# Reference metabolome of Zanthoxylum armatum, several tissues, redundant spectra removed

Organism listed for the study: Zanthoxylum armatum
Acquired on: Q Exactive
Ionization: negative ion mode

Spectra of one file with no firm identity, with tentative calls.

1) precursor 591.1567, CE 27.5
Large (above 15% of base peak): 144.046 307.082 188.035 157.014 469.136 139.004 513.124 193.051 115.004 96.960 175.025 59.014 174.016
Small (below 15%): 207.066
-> Candidate ion formulas, none certain: C18H32N4O16P- (score 0.12, explains 95%). By mass alone: 115.004 C4H3O4-, 59.014 C2H3O2-.

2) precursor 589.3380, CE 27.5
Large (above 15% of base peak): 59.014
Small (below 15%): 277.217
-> Best ion formula, uncertain: C33H49O9-.
Peaks: 59.014 C2H3O2- | 277.217 C18H29O2-

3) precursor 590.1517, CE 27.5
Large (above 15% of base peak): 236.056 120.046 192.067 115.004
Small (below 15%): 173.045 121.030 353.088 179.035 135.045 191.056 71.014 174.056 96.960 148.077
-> By mass alone: 115.004 C4H3O4-, 71.014 C3H3O2-.

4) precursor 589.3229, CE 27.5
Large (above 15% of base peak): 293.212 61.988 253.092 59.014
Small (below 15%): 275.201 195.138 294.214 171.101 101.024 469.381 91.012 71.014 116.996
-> By mass alone: 101.024 C4H5O3-, 59.014 C2H3O2-.

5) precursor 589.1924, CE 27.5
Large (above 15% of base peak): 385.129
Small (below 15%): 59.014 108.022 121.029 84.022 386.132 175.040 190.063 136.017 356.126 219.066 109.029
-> Ion C29H33O13-, likely [M-H]- of C29H34O13; structure open.
Peaks: 59.014 C2H3O2- | 108.022 C6H4O2-• | 109.029 C6H5O2- | 121.029 C7H5O2- | 175.040 C10H7O3- | 219.066 C12H11O4- | 385.129 C21H21O7-

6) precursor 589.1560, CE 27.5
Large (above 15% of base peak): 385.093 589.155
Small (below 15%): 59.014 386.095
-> Ion C28H29O14-, likely [M-H]- of C28H30O14; structure open.
Peaks: 59.014 C2H3O2- | 385.093 C20H17O8- | 589.155 C28H29O14- precursor

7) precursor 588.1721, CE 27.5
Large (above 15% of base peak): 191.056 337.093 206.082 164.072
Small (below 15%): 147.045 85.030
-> Candidate ion formulas, none certain: C28H30NO13- (score 0.83, explains 94%). If right, neutral C28H31NO13, [M-H]-. Under C28H30NO13-: assigned ions: 337.093 C16H17O8-, 206.082 C11H12NO3-, 191.056 C7H11O6-, 164.072 C9H10NO2-, 147.045 C9H7O2-, 85.030 C4H5O2-.

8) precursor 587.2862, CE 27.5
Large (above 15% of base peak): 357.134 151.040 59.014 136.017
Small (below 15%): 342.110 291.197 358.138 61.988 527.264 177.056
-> Best ion formula, uncertain: C32H43O10-.
Peaks: 59.014 C2H3O2- | 136.017 C7H4O3-• | 151.040 C8H7O3- | 177.056 C10H9O3- | 291.197 C18H27O3- | 357.134 C20H21O6-

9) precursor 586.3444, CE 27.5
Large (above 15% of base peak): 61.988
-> Candidate ion formulas, none certain: C26H52NO13- (score 0.81, explains 79%).

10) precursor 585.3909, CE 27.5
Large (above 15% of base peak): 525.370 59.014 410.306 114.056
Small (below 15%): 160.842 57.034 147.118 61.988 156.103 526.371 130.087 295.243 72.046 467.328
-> Best ion formula, uncertain: C34H53N2O6-.
Peaks: 57.034 C3H5O- | 59.014 C2H3O2- | 72.046 C3H6NO- | 114.056 C5H8NO2- | 130.087 C6H12NO2- | 147.118 C11H15- | 156.103 C8H14NO2- | 295.243 C22H31- | 410.306 C27H40NO2- (loss of C7H13NO4) | 467.328 C29H43N2O3- (loss of C5H10O3) | 525.370 C32H49N2O4- (loss of C2H4O2)

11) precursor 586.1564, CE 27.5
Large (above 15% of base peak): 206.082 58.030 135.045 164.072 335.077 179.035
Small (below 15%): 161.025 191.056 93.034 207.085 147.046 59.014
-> Candidate ion formulas, none certain: C28H28NO13- (score 0.80, explains 90%). If right, neutral C28H29NO13, [M-H]-. Under C28H28NO13-: assigned ions: 335.077 C16H15O8-, 206.082 C11H12NO3-, 191.056 C7H11O6-, 179.035 C9H7O4-, 164.072 C9H10NO2-, 161.025 C9H5O3-, 147.046 C9H7O2-, 135.045 C8H7O2-, 93.034 C6H5O-, 59.014 C2H3O2-, 58.030 C2H4NO-.

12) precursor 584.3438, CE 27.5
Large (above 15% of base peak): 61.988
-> Candidate ion formulas, none certain: C30H50NO10- (score 0.72, explains 73%).

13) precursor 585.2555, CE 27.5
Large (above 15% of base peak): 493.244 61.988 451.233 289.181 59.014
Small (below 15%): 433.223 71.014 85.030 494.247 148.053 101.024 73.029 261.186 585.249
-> Best ion formula, uncertain: C28H41O13-.
Peaks: 59.014 C2H3O2- | 71.014 C3H3O2- | 73.029 C3H5O2- | 85.030 C4H5O2- | 101.024 C4H5O3- | 261.186 C17H25O2- | 289.181 C18H25O3- | 433.223 C24H33O7- (loss of C4H8O6) | 451.233 C24H35O8- (loss of C4H6O5) | 493.244 C26H37O9- (loss of C2H4O4)

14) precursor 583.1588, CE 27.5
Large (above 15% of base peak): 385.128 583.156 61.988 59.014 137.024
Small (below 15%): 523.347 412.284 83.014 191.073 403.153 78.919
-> By mass alone: 137.024 C7H5O3-, 83.014 C4H3O2-, 59.014 C2H3O2-.

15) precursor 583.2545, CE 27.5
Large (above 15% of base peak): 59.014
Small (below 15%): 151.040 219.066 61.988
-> Best ion formula, uncertain: C32H39O10-.
Peaks: 59.014 C2H3O2- | 151.040 C8H7O3- | 219.066 C12H11O4-
